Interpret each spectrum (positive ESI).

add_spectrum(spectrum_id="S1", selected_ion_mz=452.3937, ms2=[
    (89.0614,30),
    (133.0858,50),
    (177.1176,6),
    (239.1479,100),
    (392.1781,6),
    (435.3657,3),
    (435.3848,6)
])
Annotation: Likely CCCCCCCCCCCCCCOCCOCCOCCOCCOCCO or a close isomer (C24H50O6, [M+NH4]+). Retention time: 34.1 min.
Assigned peaks: 239.1479 = C10H23O6+
Ranked candidates for C24H50O6 [M+NH4]+: CCCCCCCCCCCCCCOCCOCCOCCOCCOCCO (0.73) | something else (0.27)

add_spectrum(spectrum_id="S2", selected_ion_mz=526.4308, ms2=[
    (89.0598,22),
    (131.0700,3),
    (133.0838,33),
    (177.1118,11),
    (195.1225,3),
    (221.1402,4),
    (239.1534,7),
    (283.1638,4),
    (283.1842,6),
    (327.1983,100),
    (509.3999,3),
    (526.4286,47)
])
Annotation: Ion formula probably C27H60NO8+. The call may need more than this one scan. Retention time: 33.0 min.

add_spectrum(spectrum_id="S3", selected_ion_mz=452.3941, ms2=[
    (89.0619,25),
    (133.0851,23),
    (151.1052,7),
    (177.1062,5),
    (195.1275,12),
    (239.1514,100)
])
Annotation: The ion is C24H54NO6+. Retention time: 33.9 min.

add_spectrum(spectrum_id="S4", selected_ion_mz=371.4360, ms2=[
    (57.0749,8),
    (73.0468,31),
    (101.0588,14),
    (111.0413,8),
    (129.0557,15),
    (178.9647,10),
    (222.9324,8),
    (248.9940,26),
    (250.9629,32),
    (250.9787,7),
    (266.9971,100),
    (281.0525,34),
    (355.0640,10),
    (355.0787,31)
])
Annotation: Likely siloxane background ion. Retention time: 34.3 min.

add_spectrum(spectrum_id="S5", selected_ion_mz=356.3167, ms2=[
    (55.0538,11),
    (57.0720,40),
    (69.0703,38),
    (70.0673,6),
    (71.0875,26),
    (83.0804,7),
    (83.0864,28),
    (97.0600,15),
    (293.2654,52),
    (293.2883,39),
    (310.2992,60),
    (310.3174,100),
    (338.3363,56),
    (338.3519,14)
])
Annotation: The ion is C21H42NO3+. Some main peaks are unassigned, so the spectrum may be mixed. Retention time: 33.2 min.

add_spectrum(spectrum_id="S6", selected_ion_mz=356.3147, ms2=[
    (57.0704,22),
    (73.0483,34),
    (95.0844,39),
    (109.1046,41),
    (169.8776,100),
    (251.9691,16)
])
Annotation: Ion formula probably C21H42NO3+. Retention time: 33.2 min.

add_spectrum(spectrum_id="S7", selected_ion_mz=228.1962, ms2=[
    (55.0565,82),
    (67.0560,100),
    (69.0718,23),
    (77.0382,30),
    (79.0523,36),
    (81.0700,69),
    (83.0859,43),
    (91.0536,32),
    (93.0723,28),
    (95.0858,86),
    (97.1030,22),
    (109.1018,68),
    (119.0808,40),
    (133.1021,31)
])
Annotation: Ion formula probably C13H26NO2+. The call may need more than this one scan. Retention time: 34.2 min.
Assigned peaks: 77.0382 = C6H5+ | 81.0700 = C6H9+ | 83.0859 = C6H11+ | 91.0536 = C7H7+ | 95.0858 = C7H11+ | 109.1018 = C8H13+ | 133.1021 = C10H13+ (C3H13NO2 lost)

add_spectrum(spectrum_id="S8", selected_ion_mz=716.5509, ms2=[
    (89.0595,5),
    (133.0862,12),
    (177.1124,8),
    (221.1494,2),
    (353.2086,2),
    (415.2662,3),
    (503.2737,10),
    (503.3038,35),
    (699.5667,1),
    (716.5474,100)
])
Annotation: Ion C36H78NO12+, likely [M+NH4]+ of C36H74O12; structure open. This scan alone may not settle the call. Retention time: 33.7 min.
Assigned peaks: 89.0595 = C4H9O2+ | 133.0862 = C6H13O3+ | 177.1124 = C8H17O4+ | 503.3038 = C22H47O12+ | 716.5474 = C36H78NO12+ (precursor)
Ranked candidates for C36H74O12 [M+NH4]+: CCCCCCCCCCCCCCOCCOCCOCCOCCOCCOCCOCCOCCOCCOCCOCCO (0.38) | something else (0.62)

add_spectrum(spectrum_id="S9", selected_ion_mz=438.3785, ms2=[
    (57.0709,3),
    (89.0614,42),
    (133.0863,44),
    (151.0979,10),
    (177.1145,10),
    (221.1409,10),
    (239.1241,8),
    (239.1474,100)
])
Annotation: The ion is C23H52NO6+. This scan alone may not settle the call. Retention time: 33.3 min.

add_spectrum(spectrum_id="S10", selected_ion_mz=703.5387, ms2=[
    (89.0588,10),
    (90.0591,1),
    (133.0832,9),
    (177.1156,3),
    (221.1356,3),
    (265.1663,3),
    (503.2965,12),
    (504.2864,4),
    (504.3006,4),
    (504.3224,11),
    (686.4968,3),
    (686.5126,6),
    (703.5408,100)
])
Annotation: Mass differences fit NH3 to 686.5126. Fragments with one fitting formula: 89.0588 C4H9O2+. No confident formula. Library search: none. Retention time: 33.0 min.

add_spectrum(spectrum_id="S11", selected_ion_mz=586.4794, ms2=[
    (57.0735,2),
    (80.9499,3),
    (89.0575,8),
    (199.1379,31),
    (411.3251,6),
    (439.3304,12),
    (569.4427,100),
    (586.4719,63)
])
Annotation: Ion formula probably C30H66NO9+. The selected precursor is its M+2 isotope peak. Retention time: 34.2 min.

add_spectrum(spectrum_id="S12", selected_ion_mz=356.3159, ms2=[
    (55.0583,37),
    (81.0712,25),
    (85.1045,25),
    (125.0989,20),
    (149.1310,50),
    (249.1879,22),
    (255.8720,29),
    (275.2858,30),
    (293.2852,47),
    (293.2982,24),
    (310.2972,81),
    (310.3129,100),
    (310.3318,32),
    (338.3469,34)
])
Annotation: The ion is C21H42NO3+. Some main peaks are unassigned, so the spectrum may be mixed. Retention time: 33.4 min.

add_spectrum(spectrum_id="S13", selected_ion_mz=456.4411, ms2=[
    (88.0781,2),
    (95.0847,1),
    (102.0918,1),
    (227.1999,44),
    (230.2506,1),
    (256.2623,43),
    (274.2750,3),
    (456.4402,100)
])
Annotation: Ion formula probably C28H58NO3+. Retention time: 33.2 min.
Assigned peaks: 227.1999 = C14H27O2+ | 256.2623 = C16H34NO+ | 274.2750 = C16H36NO2+ | 456.4402 = C28H58NO3+ (precursor)

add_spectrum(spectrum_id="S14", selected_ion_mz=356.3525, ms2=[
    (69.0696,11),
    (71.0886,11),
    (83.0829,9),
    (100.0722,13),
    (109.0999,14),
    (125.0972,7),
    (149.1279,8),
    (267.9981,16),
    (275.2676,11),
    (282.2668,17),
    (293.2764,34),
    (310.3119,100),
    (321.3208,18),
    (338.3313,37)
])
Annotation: Ion formula probably C22H46NO2+. Retention time: 33.2 min.

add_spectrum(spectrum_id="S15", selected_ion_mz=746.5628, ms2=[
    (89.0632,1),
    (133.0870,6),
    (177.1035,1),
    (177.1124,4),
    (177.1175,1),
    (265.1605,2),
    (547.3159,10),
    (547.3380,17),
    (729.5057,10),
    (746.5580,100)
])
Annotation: Ion formula probably C37H80NO13+. The call may need more than this one scan. Retention time: 33.0 min.

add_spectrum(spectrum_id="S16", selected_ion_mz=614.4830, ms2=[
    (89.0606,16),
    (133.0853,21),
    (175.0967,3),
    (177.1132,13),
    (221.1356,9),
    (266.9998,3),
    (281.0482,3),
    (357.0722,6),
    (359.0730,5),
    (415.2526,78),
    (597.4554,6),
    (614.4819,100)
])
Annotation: Ion C31H68NO10+, likely [M+NH4]+ of C31H64O10; structure open. Retention time: 33.1 min.
Assigned peaks: 89.0606 = C4H9O2+ | 133.0853 = C6H13O3+ | 177.1132 = C8H17O4+ | 415.2526 = C18H39O10+ | 597.4554 = C31H65O10+ (NH3 lost) | 614.4819 = C31H68NO10+ (precursor)
Ranked candidates for C31H64O10 [M+NH4]+: CCCCCCCCCCCCCOCCOCCOCCOCCOCCOCCOCCOCCOCCO (0.05) | CCCCCCCC(CCCCC)OCCOCCOCCOCCOCCOCCOCCOCCOCCO (0.05) | CCCCCCCCCCCC(C)OCCOCCOCCOCCOCCOCCOCCOCCOCCO (in silico) (0.03) | something else (0.87)

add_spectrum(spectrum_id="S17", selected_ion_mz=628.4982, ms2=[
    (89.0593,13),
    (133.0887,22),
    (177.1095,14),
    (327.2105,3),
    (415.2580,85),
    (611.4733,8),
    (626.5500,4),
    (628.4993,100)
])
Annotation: The ion is C32H70NO10+. Retention time: 33.8 min.

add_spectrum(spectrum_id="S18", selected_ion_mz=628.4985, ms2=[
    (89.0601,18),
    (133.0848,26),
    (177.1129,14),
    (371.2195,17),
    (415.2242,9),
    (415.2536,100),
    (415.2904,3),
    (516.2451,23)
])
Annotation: Ion C32H70NO10+, likely [M+NH4]+ of C32H66O10; structure open. This scan alone may not settle the call. Retention time: 34.0 min.
Assigned peaks: 89.0601 = C4H9O2+ | 177.1129 = C8H17O4+ | 415.2536 = C18H39O10+
Ranked candidates for C32H66O10 [M+NH4]+: CCCCCCCCCCCCCCOCCOCCOCCOCCOCCOCCOCCOCCOCCO (0.35) | CCCCCCCCCCCCC(C)OCCOCCOCCOCCOCCOCCOCCOCCOCCO (in silico) (0.03) | something else (0.62)

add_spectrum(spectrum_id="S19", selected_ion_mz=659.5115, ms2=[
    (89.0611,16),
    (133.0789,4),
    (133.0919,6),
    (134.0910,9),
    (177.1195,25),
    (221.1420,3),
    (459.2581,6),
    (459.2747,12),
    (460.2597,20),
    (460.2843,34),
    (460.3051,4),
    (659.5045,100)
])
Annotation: Ion formula probably C33H72NO11+. The selected precursor is its M+1 isotope peak. Retention time: 32.9 min.

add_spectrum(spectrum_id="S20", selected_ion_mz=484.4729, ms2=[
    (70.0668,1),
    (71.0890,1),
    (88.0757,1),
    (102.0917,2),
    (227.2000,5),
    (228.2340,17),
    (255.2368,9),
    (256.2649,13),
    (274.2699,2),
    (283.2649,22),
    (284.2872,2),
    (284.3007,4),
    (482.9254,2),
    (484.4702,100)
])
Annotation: Ion formula probably C30H62NO3+. Retention time: 33.9 min.
Assigned peaks: 102.0917 = C5H12NO+ | 227.2000 = C14H27O2+ | 228.2340 = C14H30NO+ | 256.2649 = C16H34NO+ | 283.2649 = C18H35O2+ | 484.4702 = C30H62NO3+ (precursor)

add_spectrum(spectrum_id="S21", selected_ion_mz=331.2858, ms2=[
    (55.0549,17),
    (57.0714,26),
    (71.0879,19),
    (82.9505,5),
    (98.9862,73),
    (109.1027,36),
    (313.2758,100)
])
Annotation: Mass differences fit H2O to 313.2758. Fragments with one fitting formula: 55.0549 C4H7+. No confident formula. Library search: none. Retention time: 33.7 min.

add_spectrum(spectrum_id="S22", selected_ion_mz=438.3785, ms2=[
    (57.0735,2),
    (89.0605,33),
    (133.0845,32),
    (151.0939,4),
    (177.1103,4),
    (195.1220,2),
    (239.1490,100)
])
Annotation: Ion C23H52NO6+, likely [M+NH4]+ of C23H48O6; structure open. Retention time: 33.1 min.
Assigned peaks: 239.1490 = C10H23O6+
Ranked candidates for C23H48O6 [M+NH4]+: 2-[2-[2-[2-(2-tridecoxyethoxy)ethoxy]ethoxy]ethoxy]ethanol, CCCCCCCCCCCCCOCCOCCOCCOCCOCCO (0.20) | CCCCCCCCCCCC(C)OCCOCCOCCOCCOCCO (in silico) (0.11) | something else (0.69)

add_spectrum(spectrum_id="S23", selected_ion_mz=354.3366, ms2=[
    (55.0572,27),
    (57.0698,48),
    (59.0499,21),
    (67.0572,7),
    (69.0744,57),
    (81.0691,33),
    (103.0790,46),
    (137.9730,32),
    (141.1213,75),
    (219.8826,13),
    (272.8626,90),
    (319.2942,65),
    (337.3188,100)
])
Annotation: Ion formula probably C22H44NO2+. Retention time: 33.5 min.

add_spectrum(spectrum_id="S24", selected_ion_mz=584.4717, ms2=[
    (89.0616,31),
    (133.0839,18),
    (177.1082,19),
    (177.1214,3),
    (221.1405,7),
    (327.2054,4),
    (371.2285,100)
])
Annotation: Ion formula probably C30H66NO9+. The call may need more than this one scan. Retention time: 33.9 min.
Assigned peaks: 371.2285 = C16H35O9+
Ranked candidates for C30H62O9 [M+NH4]+: CCCCCCCCCCCCCCOCCOCCOCCOCCOCCOCCOCCOCCO (0.37) | something else (0.63)

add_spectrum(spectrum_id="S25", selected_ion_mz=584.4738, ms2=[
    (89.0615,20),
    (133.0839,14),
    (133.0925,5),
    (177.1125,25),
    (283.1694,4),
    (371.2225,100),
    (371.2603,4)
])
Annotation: Ion formula probably C30H66NO9+. The call may need more than this one scan. Some main peaks are unassigned, so the spectrum may be mixed. Retention time: 34.0 min.

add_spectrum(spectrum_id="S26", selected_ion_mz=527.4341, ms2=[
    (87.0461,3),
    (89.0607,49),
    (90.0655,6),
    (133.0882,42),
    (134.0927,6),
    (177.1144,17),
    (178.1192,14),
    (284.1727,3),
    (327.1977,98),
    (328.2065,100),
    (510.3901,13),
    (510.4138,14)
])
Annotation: The ion is C27H60NO8+. The selected precursor is its M+1 isotope peak. Retention time: 33.2 min.

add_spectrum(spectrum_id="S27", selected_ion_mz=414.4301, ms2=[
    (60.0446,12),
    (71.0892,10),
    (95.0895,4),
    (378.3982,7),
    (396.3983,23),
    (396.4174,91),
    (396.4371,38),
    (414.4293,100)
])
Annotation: The ion is C26H56NO2+. This scan alone may not settle the call. Retention time: 34.3 min.

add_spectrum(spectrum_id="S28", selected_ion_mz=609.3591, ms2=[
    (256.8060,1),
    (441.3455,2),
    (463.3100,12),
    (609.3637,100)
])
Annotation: Ion formula probably C31H54NaO10+. Another ion of the same compound would help confirm this. Retention time: 34.3 min.

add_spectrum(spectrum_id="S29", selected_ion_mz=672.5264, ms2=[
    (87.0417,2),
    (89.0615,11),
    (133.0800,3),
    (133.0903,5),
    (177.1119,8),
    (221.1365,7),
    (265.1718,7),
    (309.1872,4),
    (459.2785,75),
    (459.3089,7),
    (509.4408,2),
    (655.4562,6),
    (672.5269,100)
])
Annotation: Ion formula probably C34H74NO11+. This scan alone may not settle the call. Retention time: 33.9 min.
Assigned peaks: 177.1119 = C8H17O4+ | 309.1872 = C21H25O2+ | 459.2785 = C20H43O11+ | 672.5269 = C34H74NO11+ (precursor)
Ranked candidates for C34H70O11 [M+NH4]+: CCCCCCCCCCCCCCOCCOCCOCCOCCOCCOCCOCCOCCOCCOCCO (0.22) | CCCCCCCCCCCCC(C)OCCOCCOCCOCCOCCOCCOCCOCCOCCOCCO (in silico) (0.03) | something else (0.75)

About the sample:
Source given for the study: vinegar
Mass spectrometer: Agilent 5977B,  TripleTOF5600
Sample metadata: material: commercial vinegar
Project: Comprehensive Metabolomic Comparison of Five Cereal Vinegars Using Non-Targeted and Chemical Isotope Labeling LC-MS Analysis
Tags: GC-MS, LC-MS
